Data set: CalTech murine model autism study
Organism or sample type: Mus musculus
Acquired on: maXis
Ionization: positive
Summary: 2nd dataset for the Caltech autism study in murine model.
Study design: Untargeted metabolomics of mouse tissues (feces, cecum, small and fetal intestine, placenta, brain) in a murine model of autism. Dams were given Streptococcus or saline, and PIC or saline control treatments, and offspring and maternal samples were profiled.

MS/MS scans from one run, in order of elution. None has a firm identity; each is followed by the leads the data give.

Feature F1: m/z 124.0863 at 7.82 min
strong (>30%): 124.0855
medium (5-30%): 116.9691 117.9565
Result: Ion formula probably C6H10N3+. This scan alone may not settle the call.

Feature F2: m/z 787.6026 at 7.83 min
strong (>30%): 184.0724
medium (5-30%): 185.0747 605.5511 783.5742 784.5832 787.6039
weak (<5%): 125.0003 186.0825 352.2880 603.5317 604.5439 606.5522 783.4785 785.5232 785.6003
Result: Ion formula C44H85NO8P+; adduct and structure open. Likely class: Glycerophospholipids. The selected precursor is its M+1 isotope peak. (p = 0.98)

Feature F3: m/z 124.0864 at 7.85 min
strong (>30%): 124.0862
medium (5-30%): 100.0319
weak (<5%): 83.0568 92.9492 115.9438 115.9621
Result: Ion formula C6H10N3+; adduct and structure open. This scan alone may not settle the call.

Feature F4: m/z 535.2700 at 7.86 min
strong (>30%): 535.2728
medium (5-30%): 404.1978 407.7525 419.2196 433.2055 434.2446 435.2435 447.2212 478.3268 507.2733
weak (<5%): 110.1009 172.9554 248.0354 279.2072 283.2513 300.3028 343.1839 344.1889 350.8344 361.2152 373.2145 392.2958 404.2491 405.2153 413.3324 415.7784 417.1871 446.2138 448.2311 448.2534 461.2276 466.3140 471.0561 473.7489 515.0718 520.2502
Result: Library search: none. No formula scored well. Neutral losses: CO to 507.2733, C6H10O5 to 373.2145.

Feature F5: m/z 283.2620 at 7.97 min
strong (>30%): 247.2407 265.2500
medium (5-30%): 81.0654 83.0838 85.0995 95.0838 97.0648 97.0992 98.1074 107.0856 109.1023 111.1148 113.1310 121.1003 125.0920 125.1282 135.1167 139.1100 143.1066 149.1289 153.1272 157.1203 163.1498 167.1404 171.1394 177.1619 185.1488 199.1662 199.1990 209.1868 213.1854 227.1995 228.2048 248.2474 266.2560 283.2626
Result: Ion formula C18H35O2+; adduct and structure open. This scan alone may not settle the call.

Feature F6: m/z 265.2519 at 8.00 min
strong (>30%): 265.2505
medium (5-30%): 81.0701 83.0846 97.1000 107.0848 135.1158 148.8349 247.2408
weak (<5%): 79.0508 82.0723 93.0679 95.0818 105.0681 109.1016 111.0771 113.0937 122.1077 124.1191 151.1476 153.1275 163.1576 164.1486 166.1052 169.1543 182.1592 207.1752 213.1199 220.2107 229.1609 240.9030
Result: Ion formula C18H33O+; adduct and structure open.

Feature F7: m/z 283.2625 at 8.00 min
strong (>30%): 83.0850 [C6H11+] 247.2390 265.2524 [C18H33O+] 283.2622 [C18H35O2+ (precursor)]
medium (5-30%): 85.1003 [C6H13+] 95.0848 [C7H11+] 97.1009 [C7H13+] 107.0832 109.1009 [C8H13+] 111.0819 115.0758 [C6H11O2+] 121.0986 122.1014 125.0973 125.1315 [C9H17+] 129.0892 135.1151 139.1109 [C9H15O+] 143.1058 [C8H15O2+] 149.1304 153.1277 [C10H17O+] 157.1207 [C9H17O2+] 163.1502 167.1452 171.1362 177.1641 181.1577 [C12H21O+] 185.1530 [C11H21O2+] 191.1765 195.1752 199.1675 [C12H23O2+] 213.1871 227.1964 241.2174 248.2406 266.2557
Result: Ion formula C18H35O2+; adduct and structure open. This scan alone may not settle the call. (p = 0.96)

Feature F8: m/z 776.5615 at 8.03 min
strong (>30%): 184.0731 [C5H15NO4P+] 776.5585 [C45H79NO7P+ (precursor)]
medium (5-30%): 124.9983 [C2H6O4P+] 146.9812 385.2731 [C25H37O3+] 392.2878 597.4816 [C32H70O7P+] 635.5295 721.4807 774.6156
weak (<5%): 86.0934 109.1144 120.9626 122.1056 131.0887 135.1117 164.9899 185.0745 201.1600 239.2220 247.2422 294.3129 307.2916 386.2767 389.3129 575.5049 576.5049 598.4915 [C35H69NO4P+] 599.4974 636.5467 [C39H75NO3P+] 719.4850 722.4872 731.4969 773.5330 774.4608 774.5341
Result: Ion formula probably C45H79NO7P+. Likely class: Glycerophospholipids. (p = 0.63)

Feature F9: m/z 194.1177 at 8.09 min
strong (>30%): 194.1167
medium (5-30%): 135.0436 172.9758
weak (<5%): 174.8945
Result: Ion formula probably C11H16NO2+.

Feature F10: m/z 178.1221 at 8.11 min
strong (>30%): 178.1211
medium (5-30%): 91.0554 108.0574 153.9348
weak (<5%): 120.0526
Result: Ion formula probably C11H16NO+.

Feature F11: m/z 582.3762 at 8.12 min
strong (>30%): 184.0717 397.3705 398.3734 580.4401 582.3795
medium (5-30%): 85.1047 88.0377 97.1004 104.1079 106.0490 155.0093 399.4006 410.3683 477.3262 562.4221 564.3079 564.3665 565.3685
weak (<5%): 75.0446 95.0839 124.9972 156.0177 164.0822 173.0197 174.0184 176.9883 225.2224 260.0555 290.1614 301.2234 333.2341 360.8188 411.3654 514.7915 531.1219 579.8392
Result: Ion formula probably C28H57NO9P+. This scan alone may not settle the call.

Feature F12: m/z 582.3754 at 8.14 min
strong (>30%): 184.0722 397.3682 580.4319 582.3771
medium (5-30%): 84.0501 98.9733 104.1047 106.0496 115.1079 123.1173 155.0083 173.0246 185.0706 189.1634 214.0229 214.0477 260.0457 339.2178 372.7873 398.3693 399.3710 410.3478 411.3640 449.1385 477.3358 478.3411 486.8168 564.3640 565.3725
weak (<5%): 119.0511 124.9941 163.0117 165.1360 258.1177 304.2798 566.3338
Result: Ion formula probably C28H57NO9P+. This scan alone may not settle the call.

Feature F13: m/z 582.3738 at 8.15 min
strong (>30%): 184.0724 [C5H15NO4P+] 397.3673 [C25H49O3+] 580.4335 582.3822
medium (5-30%): 86.0924 88.0401 104.1047 106.0492 [C3H8NO3+] 155.0117 173.0199 [C3H10O6P+] 223.2358 258.1060 398.3716 399.2710 [C22H39O6+] 399.3687 402.3464 403.2333 407.2711 410.3602 [C25H48NO3+] 411.3626 477.3374 564.3623 [C28H55NO8P+] 579.4439 579.5216 580.5411
weak (<5%): 184.0291 260.0502 320.0680 399.2185 410.2486 438.2475 489.2682 496.3654 541.1378 573.7934 580.3601
Result: A weak lead: LPS 22:0, C28H56NO9P, [M+H]+. (p = 0.69)

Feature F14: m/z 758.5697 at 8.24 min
strong (>30%): 184.0725 [C5H15NO4P+] 758.5685 [C42H81NO8P+ (precursor)]
weak (<5%): 124.9986 185.0759 756.5566
Result: A weak lead: PC 34:2, C42H80NO8P, [M+H]+. (p = 0.54)

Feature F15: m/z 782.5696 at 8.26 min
strong (>30%): 184.0726 [C5H15NO4P+] 782.5721 [C44H81NO8P+ (precursor)]
medium (5-30%): 780.5490
weak (<5%): 86.0958 125.0001 146.9798 185.0766 186.0777 575.5000 597.4769 598.4960 721.4767 722.4805 723.4911 780.4871
Result: Ion formula probably C44H81NO8P+. (p = 0.70)

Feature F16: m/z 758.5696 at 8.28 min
strong (>30%): 184.0727 [C5H15NO4P+] 758.5696 [C42H81NO8P+ (precursor)]
weak (<5%): 124.9997 185.0763 756.5547
Result: A weak lead: PC 34:2, C42H80NO8P, [M+H]+. (p = 0.54)
